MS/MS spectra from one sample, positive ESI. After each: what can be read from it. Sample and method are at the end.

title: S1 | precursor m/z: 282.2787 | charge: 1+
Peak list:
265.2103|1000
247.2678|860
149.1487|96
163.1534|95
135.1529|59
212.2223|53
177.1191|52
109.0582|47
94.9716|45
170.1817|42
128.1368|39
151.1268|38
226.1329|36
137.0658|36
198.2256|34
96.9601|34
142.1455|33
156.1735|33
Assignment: Tentative composition C18H36NO+. Much of the strong signal is not assigned to this ion. RT = 90.4 min CE 35.

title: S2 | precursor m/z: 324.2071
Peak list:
268.1827|1000 C19H24O+•
212.1681|40
306.2995|20
Assignment: Tentative composition C20H26N3O+. RT = 89.8 min CE 35.

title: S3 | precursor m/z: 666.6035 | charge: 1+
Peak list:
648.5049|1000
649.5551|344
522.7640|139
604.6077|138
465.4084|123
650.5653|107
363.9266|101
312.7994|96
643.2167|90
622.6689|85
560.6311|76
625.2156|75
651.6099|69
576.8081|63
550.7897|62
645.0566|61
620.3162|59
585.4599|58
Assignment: Likely inorganic or metal-containing ion. RT = 90.4 min CE 35.

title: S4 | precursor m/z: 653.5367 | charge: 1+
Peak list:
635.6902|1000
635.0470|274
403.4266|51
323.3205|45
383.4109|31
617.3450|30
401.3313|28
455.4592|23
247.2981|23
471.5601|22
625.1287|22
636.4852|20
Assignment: Likely inorganic or metal-containing ion. This scan alone may not settle the call. RT = 90.3 min CE 35.

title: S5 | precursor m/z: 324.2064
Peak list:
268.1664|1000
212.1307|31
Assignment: Tentative composition C20H26N3O+. This scan alone may not settle the call. Much of the strong signal is not assigned to this ion. RT = 89.7 min CE 35.

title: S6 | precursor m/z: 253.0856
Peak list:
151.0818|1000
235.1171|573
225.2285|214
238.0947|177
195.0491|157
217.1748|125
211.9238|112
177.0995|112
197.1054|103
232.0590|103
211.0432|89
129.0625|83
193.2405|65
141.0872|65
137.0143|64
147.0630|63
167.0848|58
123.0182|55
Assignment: Tentative composition C16H13O3+. This ion alone may not settle the call. Much of the strong signal is not assigned to this ion. RT = 90.4 min CE 35.

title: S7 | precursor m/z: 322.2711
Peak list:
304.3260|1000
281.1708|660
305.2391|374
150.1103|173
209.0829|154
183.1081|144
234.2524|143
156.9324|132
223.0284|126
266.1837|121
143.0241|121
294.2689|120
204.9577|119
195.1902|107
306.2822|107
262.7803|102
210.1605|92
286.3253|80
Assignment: Tentative composition C18H37NNaO2+. This ion alone may not settle the call. Much of the strong signal is not assigned to this ion. RT = 90.1 min CE 35.

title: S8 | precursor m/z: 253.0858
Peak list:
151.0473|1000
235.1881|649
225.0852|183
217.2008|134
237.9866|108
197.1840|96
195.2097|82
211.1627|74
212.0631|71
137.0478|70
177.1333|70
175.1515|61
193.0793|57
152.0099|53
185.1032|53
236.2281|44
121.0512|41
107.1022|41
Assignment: Tentative composition C16H13O3+. This ion alone may not settle the call. Much of the strong signal is not assigned to this ion. RT = 90.3 min CE 35.

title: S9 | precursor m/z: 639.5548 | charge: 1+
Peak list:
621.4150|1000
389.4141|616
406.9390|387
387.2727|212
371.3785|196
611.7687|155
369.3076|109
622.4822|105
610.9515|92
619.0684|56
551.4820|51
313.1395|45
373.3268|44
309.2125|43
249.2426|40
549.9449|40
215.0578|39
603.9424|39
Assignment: Tentative composition C39H75O6+. Much of the strong signal is not assigned to this ion. RT = 90.4 min CE 35.

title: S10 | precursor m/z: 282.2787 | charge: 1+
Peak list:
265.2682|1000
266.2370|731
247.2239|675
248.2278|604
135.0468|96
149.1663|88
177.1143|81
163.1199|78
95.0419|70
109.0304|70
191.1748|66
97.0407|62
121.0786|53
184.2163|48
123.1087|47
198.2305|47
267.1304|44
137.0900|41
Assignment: Tentative composition C18H36NO+. This scan alone may not settle the call. Much of the strong signal is not assigned to this ion. RT = 89.7 min CE 35.

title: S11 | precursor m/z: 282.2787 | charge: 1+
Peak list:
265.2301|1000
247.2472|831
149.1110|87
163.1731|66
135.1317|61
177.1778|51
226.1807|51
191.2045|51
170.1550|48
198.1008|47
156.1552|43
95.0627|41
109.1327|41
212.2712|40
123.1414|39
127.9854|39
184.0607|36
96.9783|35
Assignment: Tentative composition C18H36NO+. This scan alone may not settle the call. Much of the strong signal is not assigned to this ion. RT = 89.7 min CE 35.

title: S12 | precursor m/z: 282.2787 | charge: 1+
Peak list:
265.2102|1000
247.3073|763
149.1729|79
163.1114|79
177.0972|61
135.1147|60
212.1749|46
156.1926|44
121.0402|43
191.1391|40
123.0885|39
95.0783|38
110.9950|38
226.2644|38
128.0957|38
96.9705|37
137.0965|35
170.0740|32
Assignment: Tentative composition C18H36NO+. This ion alone may not settle the call. Much of the strong signal is not assigned to this ion. RT = 90.0 min CE 35.

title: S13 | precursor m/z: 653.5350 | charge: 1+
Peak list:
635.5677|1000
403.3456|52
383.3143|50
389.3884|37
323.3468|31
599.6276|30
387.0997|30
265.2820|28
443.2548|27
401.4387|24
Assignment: Likely inorganic or metal-containing ion. This scan alone may not settle the call. RT = 90.3 min CE 35.

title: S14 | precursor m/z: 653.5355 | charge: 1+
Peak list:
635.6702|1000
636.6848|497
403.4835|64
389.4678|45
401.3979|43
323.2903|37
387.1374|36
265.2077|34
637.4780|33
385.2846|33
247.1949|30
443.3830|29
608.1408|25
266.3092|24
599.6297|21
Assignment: Likely inorganic or metal-containing ion. This scan alone may not settle the call. RT = 90.1 min CE 35.

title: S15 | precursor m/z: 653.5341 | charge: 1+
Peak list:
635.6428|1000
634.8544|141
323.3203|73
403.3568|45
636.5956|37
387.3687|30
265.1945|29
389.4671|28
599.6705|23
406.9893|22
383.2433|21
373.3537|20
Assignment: Likely inorganic or metal-containing ion. This scan alone may not settle the call. RT = 90.2 min CE 35.

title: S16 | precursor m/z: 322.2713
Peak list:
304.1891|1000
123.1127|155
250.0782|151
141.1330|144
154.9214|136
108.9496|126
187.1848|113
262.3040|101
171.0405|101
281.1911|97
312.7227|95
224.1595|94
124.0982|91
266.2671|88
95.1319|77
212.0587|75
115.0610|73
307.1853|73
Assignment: Tentative composition C18H37NNaO2+. This ion alone may not settle the call. Much of the strong signal is not assigned to this ion. RT = 89.7 min CE 35.

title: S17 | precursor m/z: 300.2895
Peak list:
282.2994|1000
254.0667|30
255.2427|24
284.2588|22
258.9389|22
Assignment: Composition C18H38NO2+; not identified further. Much of the strong signal is not assigned to this ion. RT = 89.6 min CE 35.

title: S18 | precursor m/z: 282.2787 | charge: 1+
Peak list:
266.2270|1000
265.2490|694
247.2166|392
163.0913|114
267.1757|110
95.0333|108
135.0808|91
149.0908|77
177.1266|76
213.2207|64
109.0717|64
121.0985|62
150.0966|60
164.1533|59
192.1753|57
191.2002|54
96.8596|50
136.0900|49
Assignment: Tentative composition C18H36NO+. Much of the strong signal is not assigned to this ion. RT = 90.2 min CE 35.

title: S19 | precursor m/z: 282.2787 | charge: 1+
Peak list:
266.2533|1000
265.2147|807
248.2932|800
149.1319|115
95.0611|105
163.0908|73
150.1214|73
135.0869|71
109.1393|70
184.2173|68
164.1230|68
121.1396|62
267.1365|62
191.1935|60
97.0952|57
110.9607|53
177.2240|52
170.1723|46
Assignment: Tentative composition C18H36NO+. Much of the strong signal is not assigned to this ion. RT = 90.1 min CE 35.

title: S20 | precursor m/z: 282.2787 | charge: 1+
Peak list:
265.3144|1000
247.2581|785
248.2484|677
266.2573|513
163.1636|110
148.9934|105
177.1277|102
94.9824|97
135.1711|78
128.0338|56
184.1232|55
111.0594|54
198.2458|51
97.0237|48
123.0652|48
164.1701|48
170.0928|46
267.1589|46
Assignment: Tentative composition C18H36NO+. Much of the strong signal is not assigned to this ion. RT = 89.6 min CE 35.

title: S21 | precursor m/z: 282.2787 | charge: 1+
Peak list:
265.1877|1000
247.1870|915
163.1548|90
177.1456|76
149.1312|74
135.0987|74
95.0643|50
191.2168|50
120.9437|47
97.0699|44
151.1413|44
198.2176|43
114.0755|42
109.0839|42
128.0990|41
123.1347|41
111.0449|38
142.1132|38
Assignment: Tentative composition C18H36NO+. Much of the strong signal is not assigned to this ion. RT = 90.1 min CE 35.

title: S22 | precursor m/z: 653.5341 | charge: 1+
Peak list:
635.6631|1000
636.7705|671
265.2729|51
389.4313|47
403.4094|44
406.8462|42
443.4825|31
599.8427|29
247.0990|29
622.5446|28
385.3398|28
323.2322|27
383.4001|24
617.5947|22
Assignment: Likely inorganic or metal-containing ion. This scan alone may not settle the call. RT = 90.3 min CE 35.

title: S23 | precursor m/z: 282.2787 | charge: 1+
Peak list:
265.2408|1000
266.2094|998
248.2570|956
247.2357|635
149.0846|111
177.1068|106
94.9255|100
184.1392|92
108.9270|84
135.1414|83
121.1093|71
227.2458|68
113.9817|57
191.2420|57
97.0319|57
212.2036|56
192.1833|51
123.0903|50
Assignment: Tentative composition C18H36NO+. Much of the strong signal is not assigned to this ion. RT = 89.7 min CE 35.

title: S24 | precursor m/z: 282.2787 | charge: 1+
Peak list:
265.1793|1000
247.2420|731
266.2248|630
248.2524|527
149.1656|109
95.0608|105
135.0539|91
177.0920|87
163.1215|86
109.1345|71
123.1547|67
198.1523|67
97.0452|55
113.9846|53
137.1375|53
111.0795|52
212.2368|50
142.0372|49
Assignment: Tentative composition C18H36NO+. Much of the strong signal is not assigned to this ion. RT = 90.1 min CE 35.

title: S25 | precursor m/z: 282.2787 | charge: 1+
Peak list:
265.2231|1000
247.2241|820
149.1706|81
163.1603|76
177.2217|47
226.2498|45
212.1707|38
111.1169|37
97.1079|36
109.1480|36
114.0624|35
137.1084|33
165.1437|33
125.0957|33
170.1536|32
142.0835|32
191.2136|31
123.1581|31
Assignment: Tentative composition C18H36NO+. Much of the strong signal is not assigned to this ion. RT = 89.6 min CE 35.

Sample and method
Instrument: LTQ-FT (Thermo Fisher Scientific)
Sample: a blank or control run
Project: LC-MS analysis of parsley
Accession: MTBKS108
